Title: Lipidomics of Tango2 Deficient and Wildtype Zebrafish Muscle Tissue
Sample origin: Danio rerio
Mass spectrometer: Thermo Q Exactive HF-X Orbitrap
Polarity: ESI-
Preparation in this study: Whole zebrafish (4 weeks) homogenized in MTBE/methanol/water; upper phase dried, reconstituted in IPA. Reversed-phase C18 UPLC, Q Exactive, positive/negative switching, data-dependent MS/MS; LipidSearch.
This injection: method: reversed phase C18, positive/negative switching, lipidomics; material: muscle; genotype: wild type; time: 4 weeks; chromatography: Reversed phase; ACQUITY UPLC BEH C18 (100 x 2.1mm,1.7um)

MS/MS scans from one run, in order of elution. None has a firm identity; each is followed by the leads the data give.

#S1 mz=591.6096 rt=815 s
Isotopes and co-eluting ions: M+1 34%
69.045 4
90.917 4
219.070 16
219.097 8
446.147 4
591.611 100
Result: Ion formula probably C40H79O2-.

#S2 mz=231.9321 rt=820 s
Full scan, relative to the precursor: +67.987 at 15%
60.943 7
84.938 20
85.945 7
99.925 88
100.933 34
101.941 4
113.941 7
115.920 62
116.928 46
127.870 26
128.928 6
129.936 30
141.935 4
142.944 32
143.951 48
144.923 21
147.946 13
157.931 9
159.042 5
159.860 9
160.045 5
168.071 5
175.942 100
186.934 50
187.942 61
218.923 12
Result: Likely inorganic or metal-containing ion.

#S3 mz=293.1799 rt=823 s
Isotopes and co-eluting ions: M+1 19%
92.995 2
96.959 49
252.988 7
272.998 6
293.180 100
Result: Likely formula C14H30O4S ([M-H]-, ion C14H29O4S-).

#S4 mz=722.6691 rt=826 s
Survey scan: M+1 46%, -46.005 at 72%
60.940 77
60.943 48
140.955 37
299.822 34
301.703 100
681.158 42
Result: Ion formula probably C45H88NO5-. Another ion of the same compound would help confirm this. Much of the strong signal is not assigned to this ion.

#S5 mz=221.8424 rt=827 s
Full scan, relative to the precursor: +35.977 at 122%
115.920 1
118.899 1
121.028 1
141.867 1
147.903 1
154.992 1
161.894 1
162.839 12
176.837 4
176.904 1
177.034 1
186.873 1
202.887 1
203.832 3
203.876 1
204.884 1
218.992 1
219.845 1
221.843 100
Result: Likely inorganic or metal-containing ion.

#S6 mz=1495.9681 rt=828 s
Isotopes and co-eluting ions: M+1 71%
152.996 85
277.215 51 C16H30NaO2-
279.233 100 C18H31O2-
281.246 28 C16H34NaO2-
301.709 42
363.871 15
391.156 13 C24H23O5-
415.225 22 C19H37NaO6P-
503.741 13
578.794 13
695.463 13
709.503 48
Result: Ion formula probably C83H142NaO17P2-. Another ion of the same compound would help confirm this.

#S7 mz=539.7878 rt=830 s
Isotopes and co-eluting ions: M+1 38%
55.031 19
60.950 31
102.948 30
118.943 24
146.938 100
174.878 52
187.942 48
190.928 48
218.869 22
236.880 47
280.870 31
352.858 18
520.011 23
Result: Likely inorganic or metal-containing ion.

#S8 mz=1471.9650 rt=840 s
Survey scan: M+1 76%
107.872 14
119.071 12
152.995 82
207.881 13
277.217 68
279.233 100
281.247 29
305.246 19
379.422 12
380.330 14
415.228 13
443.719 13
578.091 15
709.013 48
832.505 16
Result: Ion formula probably C83H139O17P2-. What was isolated is the M+2 isotope of that ion.

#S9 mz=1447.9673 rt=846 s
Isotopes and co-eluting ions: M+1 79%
115.117 9
152.995 62
215.048 27
215.073 100 C13H11O3-
228.825 11
253.216 10
277.218 65 C18H29O2-
279.234 83 C18H31O2-
281.250 40 C18H33O2-
413.208 10
415.221 21
539.066 8
695.474 12
Result: Likely formula C81H142O17P2 ([M-H]-, ion C81H141O17P2-). Class: Glycerophospholipids.

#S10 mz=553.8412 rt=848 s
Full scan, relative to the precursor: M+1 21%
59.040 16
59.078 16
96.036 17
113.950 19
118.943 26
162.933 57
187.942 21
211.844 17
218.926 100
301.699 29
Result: Likely inorganic or metal-containing ion.

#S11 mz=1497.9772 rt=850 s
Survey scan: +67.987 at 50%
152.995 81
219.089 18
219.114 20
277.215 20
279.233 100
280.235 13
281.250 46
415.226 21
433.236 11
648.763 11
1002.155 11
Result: Ion formula probably C85H143O17P2-.

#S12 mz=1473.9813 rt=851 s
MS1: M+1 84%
152.995 78
158.049 8
219.091 18
219.117 35 C10H20O3P-
277.218 59 C18H29O2-
279.234 100 C18H31O2-
280.237 12
281.247 31
298.871 9
305.248 10
307.261 14
413.212 23 C21H34O6P-
415.224 12
432.362 11 C28H48O3-•
655.915 10
845.911 9
1327.801 11
1354.716 10
Result: Ion formula probably C83H143O17P2-.

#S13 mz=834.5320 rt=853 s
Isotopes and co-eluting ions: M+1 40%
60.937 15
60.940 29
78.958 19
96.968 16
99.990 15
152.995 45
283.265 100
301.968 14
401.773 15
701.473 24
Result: Ion formula probably C46H77NO10P-.

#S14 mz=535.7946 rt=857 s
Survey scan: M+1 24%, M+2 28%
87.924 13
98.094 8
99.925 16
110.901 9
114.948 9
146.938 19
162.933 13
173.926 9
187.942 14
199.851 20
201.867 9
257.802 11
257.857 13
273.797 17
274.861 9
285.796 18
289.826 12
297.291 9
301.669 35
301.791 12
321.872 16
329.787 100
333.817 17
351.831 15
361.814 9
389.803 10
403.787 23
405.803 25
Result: Likely inorganic or metal-containing ion.

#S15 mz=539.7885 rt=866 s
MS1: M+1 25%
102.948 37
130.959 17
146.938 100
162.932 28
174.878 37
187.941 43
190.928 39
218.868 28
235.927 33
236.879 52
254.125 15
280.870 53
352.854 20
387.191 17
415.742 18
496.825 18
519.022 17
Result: Likely inorganic or metal-containing ion.

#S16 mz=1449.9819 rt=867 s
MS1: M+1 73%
152.995 74
255.232 9
277.217 36 C18H29O2-
278.221 7
279.234 100 C18H31O2-
281.249 57 C18H33O2-
301.712 9
413.207 12
415.224 26
417.239 7
433.241 7 C28H33O4-
695.475 11
697.481 8
708.434 20
Result: Likely formula C81H144O17P2 ([M-H]-, ion C81H143O17P2-). Class: Glycerophospholipids.

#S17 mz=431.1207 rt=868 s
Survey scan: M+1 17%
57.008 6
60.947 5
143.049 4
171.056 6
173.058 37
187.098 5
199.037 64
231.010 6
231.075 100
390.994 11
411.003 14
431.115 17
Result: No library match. Candidate ion formulas, none certain: C19H19N4O8- 0.28.

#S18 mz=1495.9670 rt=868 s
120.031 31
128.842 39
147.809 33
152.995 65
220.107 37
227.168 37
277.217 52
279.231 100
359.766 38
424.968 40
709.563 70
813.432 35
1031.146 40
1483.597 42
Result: Ion formula probably C85H141O17P2-. A better scan would help confirm this. Much of the strong signal is not assigned to this ion.

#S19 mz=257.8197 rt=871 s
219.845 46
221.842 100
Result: Likely inorganic or metal-containing ion.
